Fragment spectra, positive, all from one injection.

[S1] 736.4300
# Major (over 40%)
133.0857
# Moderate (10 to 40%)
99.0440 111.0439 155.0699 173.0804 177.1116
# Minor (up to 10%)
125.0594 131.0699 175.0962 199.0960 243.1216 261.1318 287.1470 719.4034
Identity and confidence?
Best ion formula, uncertain: C32H66NO17+. Confidence 0.57. Retention time: 189 s.
Assigned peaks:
- 99.0440 C5H7O2+
- 111.0439 C6H7O2+
- 125.0594 C7H9O2+
- 131.0699 C6H11O3+
- 133.0857 C6H13O3+
- 155.0699 C8H11O3+
- 173.0804 C8H13O4+
- 175.0962 C8H15O4+
- 177.1116 C8H17O4+
- 199.0960 C10H15O4+
- 243.1216 C12H19O5+
- 261.1318 C12H21O6+
- 287.1470 C14H23O6+
- 719.4034 C32H63O17+ (loss of NH3)

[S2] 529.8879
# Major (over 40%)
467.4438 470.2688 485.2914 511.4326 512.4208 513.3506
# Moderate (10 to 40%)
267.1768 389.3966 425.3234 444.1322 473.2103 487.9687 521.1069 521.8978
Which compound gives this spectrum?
Likely inorganic or metal-containing ion. A better scan would help confirm this. Confidence 0.78. Retention time: 140 s.

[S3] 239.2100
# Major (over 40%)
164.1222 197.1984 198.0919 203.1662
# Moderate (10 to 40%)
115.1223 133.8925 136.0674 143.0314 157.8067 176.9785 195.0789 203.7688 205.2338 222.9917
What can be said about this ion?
Ion formula C14H27N2O+; adduct and structure open. A better scan would help confirm this. Some main peaks are unassigned, so the spectrum may be mixed. Retention time: 122 s.

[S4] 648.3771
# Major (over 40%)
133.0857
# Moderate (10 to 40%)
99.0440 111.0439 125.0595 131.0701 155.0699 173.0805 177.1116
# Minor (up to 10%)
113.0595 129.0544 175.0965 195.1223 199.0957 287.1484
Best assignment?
C28H58NO15+; most likely C28H54O15 as [M+NH4]+. No structure assigned. Confidence 0.78. Retention time: 182 s.
Assigned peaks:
- 99.0440 C5H7O2+
- 111.0439 C6H7O2+
- 113.0595 C6H9O2+
- 125.0595 C7H9O2+
- 129.0544 C6H9O3+
- 131.0701 C6H11O3+
- 133.0857 C6H13O3+
- 155.0699 C8H11O3+
- 173.0805 C8H13O4+
- 175.0965 C8H15O4+
- 177.1116 C8H17O4+
- 195.1223 C8H19O5+
- 199.0957 C10H15O4+
- 287.1484 C14H23O6+

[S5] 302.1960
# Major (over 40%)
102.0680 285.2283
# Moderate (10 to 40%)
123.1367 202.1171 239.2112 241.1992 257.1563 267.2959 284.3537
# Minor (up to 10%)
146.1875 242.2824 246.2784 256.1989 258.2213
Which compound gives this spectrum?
Ion formula C15H28NO5+; adduct and structure open. A better scan would help confirm this. Some main peaks are unassigned, so the spectrum may be mixed. Retention time: 171 s.

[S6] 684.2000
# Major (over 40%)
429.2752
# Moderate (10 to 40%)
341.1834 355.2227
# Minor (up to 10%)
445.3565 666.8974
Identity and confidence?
Likely siloxane background ion. A better scan would help confirm this. Confidence 0.93. Retention time: 80 s.

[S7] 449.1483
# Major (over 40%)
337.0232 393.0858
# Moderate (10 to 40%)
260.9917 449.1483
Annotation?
Best ion formula, uncertain: C19H31O8P2+. A better scan would help confirm this. Confidence 0.70. Retention time: 171 s.
Assigned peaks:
- 260.9917 C5H11O8P2+ (loss of C14H20)
- 337.0232 C11H15O8P2+ (loss of C8H16)
- 393.0858 C15H23O8P2+ (loss of C4H8)
- 449.1483 C19H31O8P2+ precursor
Chance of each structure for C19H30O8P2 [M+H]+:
- 0.32 CC(C)(C)c1ccc(OP2(=O)OCC3(COP(=O)(O)OC3)CO2)c(C(C)(C)C)c1
- 0.68 other

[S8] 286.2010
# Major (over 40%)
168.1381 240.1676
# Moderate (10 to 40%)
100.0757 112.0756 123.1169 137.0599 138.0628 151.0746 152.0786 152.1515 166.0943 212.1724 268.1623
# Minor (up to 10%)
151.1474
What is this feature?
Ion formula C15H28NO4+; adduct and structure open. A better scan would help confirm this. Confidence 0.91. Retention time: 167 s.
Assigned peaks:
- 100.0757 C5H10NO+ (loss of C10H18O3)
- 112.0756 C6H10NO+ (loss of C9H18O3)
- 123.1169 C9H15+ (loss of C6H13NO4)
- 137.0599 C8H9O2+ (loss of C7H19NO2)
- 151.0746 C9H11O2+ (loss of C6H17NO2)
- 151.1474 C11H19+ (loss of C4H9NO4)
- 168.1381 C10H18NO+ (loss of C5H10O3)

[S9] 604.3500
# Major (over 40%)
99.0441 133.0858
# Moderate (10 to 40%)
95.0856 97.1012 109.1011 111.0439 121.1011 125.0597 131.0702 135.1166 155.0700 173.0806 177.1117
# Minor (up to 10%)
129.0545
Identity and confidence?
C26H54NO14+; most likely C26H50O14 as [M+NH4]+. No structure assigned. Confidence 0.74. Retention time: 183 s.
Assigned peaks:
- 95.0856 C7H11+
- 97.1012 C7H13+
- 99.0441 C5H7O2+
- 109.1011 C8H13+
- 111.0439 C6H7O2+
- 121.1011 C9H13+
- 125.0597 C7H9O2+
- 129.0545 C6H9O3+
- 131.0702 C6H11O3+
- 133.0858 C6H13O3+
- 135.1166 C10H15+
- 155.0700 C8H11O3+
- 173.0806 C8H13O4+
- 177.1117 C8H17O4+

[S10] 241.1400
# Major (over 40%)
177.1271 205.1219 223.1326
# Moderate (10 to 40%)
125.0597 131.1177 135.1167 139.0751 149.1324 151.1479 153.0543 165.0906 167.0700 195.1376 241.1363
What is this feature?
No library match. No formula scored well. Retention time: 172 s.

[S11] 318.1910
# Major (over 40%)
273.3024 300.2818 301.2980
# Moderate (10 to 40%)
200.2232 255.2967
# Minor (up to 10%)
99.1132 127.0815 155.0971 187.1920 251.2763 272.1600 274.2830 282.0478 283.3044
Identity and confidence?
Best ion formula, uncertain: C15H28NO6+. A better scan would help confirm this. Some main peaks are unassigned, so the spectrum may be mixed. Retention time: 163 s.

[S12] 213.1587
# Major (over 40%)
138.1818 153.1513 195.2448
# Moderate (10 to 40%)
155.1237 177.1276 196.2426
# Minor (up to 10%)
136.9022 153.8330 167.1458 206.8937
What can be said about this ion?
Ion formula C11H21N2O2+; adduct and structure open. A better scan would help confirm this. Some main peaks are unassigned, so the spectrum may be mixed. Retention time: 126 s.

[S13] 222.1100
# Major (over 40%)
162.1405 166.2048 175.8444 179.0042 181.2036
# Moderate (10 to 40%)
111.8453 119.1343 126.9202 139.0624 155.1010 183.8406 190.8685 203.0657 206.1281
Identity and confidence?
Best ion formula, uncertain: C12H16NO3+. A better scan would help confirm this. Some main peaks are unassigned, so the spectrum may be mixed. Retention time: 155 s.

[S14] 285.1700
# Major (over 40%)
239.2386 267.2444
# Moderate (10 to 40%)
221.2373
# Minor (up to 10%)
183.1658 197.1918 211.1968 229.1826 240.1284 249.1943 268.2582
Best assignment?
Ion formula C15H25O5+; adduct and structure open. A better scan would help confirm this. Some main peaks are unassigned, so the spectrum may be mixed. Retention time: 172 s.

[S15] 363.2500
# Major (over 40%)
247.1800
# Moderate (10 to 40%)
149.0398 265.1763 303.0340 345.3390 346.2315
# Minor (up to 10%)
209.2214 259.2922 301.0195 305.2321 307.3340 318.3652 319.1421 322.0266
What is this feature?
Best ion formula, uncertain: C22H35O4+. A better scan would help confirm this. Some main peaks are unassigned, so the spectrum may be mixed. Retention time: 119 s.

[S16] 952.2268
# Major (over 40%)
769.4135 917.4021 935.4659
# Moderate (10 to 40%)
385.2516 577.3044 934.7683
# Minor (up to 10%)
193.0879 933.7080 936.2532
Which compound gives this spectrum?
Best ion formula, uncertain: C48H42NO20+. A better scan would help confirm this. Some main peaks are unassigned, so the spectrum may be mixed. Retention time: 177 s.

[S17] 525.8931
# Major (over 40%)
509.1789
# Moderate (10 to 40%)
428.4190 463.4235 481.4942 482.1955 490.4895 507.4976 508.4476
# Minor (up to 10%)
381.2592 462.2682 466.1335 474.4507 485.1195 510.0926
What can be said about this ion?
Likely inorganic or metal-containing ion. A better scan would help confirm this. Confidence 0.78. Retention time: 141 s.

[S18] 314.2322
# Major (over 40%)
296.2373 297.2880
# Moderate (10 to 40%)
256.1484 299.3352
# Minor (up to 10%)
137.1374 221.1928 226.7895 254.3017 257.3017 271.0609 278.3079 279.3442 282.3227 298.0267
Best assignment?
Best ion formula, uncertain: C17H32NO4+. A better scan would help confirm this. Some main peaks are unassigned, so the spectrum may be mixed. Retention time: 167 s.

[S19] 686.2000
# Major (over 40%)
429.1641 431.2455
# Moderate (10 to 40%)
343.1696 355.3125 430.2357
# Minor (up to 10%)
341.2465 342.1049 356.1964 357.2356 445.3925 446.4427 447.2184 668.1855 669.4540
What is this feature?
Likely siloxane background ion. A better scan would help confirm this. Confidence 0.93. Retention time: 121 s.

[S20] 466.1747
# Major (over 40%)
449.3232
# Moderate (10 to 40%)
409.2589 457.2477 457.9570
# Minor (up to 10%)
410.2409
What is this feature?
Best ion formula, uncertain: C19H34NO8P2+. This ion alone may not settle the call. Some main peaks are unassigned, so the spectrum may be mixed. Retention time: 176 s.

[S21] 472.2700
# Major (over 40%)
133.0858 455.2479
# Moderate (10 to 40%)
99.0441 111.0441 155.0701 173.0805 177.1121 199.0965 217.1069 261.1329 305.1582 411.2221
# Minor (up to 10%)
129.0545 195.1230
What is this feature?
C20H42NO11+; most likely C20H38O11 as [M+NH4]+. No structure assigned. Confidence 0.80. Retention time: 191 s.
Assigned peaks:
- 99.0441 C5H7O2+
- 111.0441 C6H7O2+
- 129.0545 C6H9O3+
- 133.0858 C6H13O3+
- 155.0701 C8H11O3+
- 173.0805 C8H13O4+
- 177.1121 C8H17O4+
- 195.1230 C8H19O5+
- 199.0965 C10H15O4+
- 217.1069 C10H17O5+
- 411.2221 C18H35O10+ (loss of C2H7NO)
- 455.2479 C20H39O11+ (loss of NH3)

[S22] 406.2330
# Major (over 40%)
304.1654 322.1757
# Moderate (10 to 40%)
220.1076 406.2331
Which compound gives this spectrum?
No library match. Formula candidates: C21H32N3O5+ (score 0.56, explains 100%). If right, neutral C21H31N3O5, [M+H]+. Assuming C21H32N3O5+: assigned ions: 322.1757 C16H24N3O4+, 304.1654 C16H22N3O3+, 220.1076 C11H14N3O2+. Retention time: 166 s.

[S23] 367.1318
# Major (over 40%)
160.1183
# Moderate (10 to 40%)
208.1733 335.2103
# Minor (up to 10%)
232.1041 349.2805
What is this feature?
Ion formula C17H23N2O5S+; adduct and structure open. A better scan would help confirm this. Some main peaks are unassigned, so the spectrum may be mixed. Retention time: 170 s.

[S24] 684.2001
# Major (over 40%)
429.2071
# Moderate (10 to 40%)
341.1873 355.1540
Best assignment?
Likely siloxane background ion. A better scan would help confirm this. Confidence 0.93. Retention time: 142 s.

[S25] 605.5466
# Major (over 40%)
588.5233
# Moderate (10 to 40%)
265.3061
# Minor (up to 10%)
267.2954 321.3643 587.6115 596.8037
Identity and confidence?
Ion formula C39H73O4+; adduct and structure open. A better scan would help confirm this. Retention time: 182 s.

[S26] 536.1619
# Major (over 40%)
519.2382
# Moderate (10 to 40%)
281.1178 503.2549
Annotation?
Likely siloxane background ion. A better scan would help confirm this. Confidence 0.93. Retention time: 130 s.

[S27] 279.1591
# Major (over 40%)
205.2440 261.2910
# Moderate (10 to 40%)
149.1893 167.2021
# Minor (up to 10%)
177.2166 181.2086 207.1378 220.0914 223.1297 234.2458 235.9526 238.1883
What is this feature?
Ion formula C16H23O4+; adduct and structure open. A better scan would help confirm this. Some main peaks are unassigned, so the spectrum may be mixed. Retention time: 159 s.

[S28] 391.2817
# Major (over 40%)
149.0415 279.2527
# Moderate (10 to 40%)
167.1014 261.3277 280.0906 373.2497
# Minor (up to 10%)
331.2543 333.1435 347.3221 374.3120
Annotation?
Best ion formula, uncertain: C24H39O4+. A better scan would help confirm this. Some main peaks are unassigned, so the spectrum may be mixed. Retention time: 129 s.

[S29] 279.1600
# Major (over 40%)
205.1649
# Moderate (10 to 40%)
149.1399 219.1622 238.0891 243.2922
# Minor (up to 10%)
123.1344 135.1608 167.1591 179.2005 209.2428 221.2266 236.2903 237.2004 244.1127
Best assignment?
Best ion formula, uncertain: C16H23O4+. A better scan would help confirm this. Some main peaks are unassigned, so the spectrum may be mixed. Retention time: 95 s.

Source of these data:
Organism: Homo sapiens
Instrument: LTQ Orbitrap Velos
Time: 48 h
Treatment: mock infection
Material: primary human airway epithelial cells
Method: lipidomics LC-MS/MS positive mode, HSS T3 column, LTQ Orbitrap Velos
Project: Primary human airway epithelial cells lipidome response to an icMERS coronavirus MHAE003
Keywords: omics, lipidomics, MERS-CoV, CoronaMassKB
